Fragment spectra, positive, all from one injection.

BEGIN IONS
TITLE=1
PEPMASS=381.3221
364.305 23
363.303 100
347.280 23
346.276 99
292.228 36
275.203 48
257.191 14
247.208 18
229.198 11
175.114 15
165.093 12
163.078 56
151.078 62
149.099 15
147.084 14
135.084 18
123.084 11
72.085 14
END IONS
No annotation. RT = 317 s

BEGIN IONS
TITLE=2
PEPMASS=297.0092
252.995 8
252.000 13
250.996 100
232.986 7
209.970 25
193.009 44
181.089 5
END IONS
Likely iron adduct ion: FeC8H17O6S+. RT = 212 s

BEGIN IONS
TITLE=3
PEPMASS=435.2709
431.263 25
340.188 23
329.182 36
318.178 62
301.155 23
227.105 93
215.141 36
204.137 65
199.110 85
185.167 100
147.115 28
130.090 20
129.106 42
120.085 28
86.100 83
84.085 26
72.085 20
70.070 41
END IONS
Unknown. RT = 196 s

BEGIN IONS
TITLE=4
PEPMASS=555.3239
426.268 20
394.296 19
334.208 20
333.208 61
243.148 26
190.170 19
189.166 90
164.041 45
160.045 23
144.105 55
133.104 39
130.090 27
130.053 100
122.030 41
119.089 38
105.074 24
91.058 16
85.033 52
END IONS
Not annotated. RT = 317 s

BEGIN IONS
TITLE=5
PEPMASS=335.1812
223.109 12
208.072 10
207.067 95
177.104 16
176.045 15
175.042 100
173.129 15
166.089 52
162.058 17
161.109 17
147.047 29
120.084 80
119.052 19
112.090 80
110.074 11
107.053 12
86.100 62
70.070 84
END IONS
Losses from the precursor: C6H10O5 to 173.129. RT = 206 s

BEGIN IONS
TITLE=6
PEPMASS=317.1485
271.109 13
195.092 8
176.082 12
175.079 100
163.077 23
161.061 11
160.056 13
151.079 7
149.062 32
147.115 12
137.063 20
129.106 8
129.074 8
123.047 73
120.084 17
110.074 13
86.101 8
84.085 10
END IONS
Ion formula probably C15H22N2NaO4+. Another ion of the same compound would help confirm this. Much of the strong signal is not assigned to this ion. RT = 190 s

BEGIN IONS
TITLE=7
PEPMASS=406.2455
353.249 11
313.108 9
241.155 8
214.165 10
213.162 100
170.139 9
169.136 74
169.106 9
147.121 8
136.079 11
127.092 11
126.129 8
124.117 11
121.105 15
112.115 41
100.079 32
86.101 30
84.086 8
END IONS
Fragments with one fitting formula: 169.136 C9H17N2O+, 126.129 C8H16N+. RT = 248 s

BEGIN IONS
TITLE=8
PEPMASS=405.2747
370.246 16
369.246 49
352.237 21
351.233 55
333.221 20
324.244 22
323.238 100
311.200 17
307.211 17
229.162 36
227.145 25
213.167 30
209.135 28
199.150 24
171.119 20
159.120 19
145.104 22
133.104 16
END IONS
Fragments with one fitting formula: 171.119 C13H15+. RT = 294 s

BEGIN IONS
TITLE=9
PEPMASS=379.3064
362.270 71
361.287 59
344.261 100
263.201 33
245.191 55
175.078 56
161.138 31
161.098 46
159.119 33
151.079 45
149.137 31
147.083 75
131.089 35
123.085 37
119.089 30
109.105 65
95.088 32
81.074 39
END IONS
Fragments with one fitting formula: 159.119 C12H15+. RT = 299 s

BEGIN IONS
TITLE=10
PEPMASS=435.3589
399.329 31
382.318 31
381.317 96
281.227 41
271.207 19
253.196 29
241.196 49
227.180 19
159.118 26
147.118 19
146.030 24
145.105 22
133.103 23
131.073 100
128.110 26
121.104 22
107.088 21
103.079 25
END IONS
Fragments with one fitting formula: 159.118 C12H15+, 147.118 C11H15+, 133.103 C10H13+. RT = 291 s

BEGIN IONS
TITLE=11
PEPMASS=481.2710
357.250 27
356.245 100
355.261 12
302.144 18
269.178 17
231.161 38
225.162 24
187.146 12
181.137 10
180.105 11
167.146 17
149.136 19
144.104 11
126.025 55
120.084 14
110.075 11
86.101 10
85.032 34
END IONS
Fragments with one fitting formula: 167.146 C11H19O+, 144.104 C7H14NO2+. RT = 231 s

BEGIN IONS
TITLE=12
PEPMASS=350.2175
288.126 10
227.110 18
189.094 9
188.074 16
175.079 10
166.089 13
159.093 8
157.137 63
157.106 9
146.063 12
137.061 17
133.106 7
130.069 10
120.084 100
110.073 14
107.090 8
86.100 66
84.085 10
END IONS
Ion formula probably C20H32NO2S+. A better scan would help confirm this. RT = 219 s.
Assigned peaks: 227.110 = C12H19O2S+ (C8H13N lost) | 188.074 = C8H14NO2S+ (C12H18 lost) | 175.079 = C8H15O2S+ (C12H17N lost) | 166.089 = C6H16NO2S+ (C14H16 lost) | 157.106 = C9H17S+ (C11H15NO2 lost) | 146.063 = C6H12NOS+ | 137.061 = C8H9O2+ | 133.106 = C7H17S+ | 130.069 = C6H12NS+ | 120.084 = C5H14NS+

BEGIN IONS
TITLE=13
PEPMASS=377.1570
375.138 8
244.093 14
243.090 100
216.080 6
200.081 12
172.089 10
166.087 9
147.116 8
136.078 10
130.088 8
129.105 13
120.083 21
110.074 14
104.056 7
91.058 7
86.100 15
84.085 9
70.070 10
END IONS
Fragments with one fitting formula: 130.088 C6H12NO2+. RT = 192 s

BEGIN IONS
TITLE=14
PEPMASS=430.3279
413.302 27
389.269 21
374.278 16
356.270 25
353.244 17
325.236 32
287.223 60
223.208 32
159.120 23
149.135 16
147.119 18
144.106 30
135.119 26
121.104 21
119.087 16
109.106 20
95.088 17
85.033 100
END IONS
Losses from the precursor: NH3 to 413.302. RT = 322 s

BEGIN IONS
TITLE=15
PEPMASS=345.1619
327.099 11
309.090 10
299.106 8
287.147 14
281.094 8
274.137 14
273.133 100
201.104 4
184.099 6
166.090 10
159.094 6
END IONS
Tentative formulas, best first: C19H22FN2O3+, score 0.10. RT = 232 s

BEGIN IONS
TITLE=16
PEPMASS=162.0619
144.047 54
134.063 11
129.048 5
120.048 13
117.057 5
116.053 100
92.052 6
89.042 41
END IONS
Ion C6H12NO2S+, likely [M+H]+ of C6H11NO2S; structure open. RT = 204 s.
Assigned peaks: 144.047 = C6H10NOS+ (H2O lost) | 134.063 = C5H12NOS+ (CO lost) | 120.048 = C4H10NOS+ (C2H2O lost) | 116.053 = C5H10NS+ (CH2O2 lost) | 92.052 = C3H10NS+ (C3H2O2 lost) | 89.042 = C4H9S+ (C2H3NO2 lost)

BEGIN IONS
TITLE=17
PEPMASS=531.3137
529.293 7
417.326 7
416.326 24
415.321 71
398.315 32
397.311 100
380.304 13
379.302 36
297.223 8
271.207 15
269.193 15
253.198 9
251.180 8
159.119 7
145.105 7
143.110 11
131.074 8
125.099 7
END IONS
Ion formula probably C27H48O8P+. A better scan would help confirm this. RT = 285 s

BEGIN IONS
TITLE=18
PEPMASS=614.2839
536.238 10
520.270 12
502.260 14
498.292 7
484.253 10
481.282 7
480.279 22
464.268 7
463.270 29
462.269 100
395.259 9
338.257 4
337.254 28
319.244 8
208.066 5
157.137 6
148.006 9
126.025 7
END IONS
Ion formula probably C26H49N2O10S2+. The selected precursor is its M+1 isotope peak. RT = 248 s

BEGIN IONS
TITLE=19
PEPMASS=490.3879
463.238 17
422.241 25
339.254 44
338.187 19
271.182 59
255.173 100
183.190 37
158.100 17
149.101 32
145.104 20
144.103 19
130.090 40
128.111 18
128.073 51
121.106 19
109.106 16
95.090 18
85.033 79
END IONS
Ion formula probably C30H52NO4+. A better scan would help confirm this. RT = 321 s

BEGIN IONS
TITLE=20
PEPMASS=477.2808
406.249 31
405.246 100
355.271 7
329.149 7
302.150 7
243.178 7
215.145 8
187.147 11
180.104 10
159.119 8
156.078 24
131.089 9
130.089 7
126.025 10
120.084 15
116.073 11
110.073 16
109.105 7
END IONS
Fragments with one fitting formula: 159.119 C12H15+, 116.073 C5H10NO2+. RT = 264 s

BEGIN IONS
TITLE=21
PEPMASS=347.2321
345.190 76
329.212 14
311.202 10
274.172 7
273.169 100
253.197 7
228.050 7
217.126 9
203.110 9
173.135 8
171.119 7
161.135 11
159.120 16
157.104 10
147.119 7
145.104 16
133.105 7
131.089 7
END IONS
Fragments with one fitting formula: 147.119 C11H15+. RT = 240 s

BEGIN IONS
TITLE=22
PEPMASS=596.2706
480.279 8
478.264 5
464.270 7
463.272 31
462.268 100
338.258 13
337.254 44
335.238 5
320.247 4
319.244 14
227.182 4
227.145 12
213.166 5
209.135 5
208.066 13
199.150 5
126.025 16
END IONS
Tentative formulas, best first: C33H42NO7S+, score 0.12. RT = 243 s

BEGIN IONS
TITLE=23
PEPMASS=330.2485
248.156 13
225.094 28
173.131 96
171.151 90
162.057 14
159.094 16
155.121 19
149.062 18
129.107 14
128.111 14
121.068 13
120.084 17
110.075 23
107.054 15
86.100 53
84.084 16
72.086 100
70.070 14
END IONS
Unassigned. RT = 196 s

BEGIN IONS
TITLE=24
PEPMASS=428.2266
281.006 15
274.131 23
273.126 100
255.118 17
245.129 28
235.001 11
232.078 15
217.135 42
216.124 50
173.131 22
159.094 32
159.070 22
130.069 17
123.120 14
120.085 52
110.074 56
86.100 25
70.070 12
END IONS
No annotation. RT = 223 s

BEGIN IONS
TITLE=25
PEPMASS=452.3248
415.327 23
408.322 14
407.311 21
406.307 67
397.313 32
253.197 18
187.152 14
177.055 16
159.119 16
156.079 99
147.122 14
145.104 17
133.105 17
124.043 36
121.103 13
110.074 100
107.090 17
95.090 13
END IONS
Fragments with one fitting formula: 121.103 C9H13+. RT = 279 s

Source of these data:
Sample origin: Mus musculus
MS platform: impact
Treatment: uninfected control
Material: feces
Infection phase: post
Extract: 50% methanol
Time: day 14 post-infection
Health: healthy
Latitude and longitude as deposited: 32.84 N, 117.26 W
Method: LC-MS C18 positive ESI, maXis Impact
MassIVE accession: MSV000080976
